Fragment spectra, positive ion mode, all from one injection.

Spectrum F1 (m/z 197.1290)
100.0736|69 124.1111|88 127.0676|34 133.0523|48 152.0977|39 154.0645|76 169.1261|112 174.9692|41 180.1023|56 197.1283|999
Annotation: Ion formula probably C10H17N2O2+. Observed at 0.6 min.

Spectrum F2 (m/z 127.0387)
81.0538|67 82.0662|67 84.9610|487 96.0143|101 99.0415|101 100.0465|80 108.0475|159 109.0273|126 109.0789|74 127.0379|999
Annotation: Ion formula probably C6H7O3+. A better scan would help confirm this. Observed at 1.2 min.

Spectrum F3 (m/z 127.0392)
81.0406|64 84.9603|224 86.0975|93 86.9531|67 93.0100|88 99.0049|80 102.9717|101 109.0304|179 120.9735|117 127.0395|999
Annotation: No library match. Formula: undetermined. Observed at 1.7 min.

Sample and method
Instrument: maXis 4G
Study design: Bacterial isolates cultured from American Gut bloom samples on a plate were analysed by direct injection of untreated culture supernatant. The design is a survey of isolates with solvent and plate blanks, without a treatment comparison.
Method: direct injection, maXis 4G
Run type: blank
Dataset: AMG Bloom Attack untreated supernatant
MassIVE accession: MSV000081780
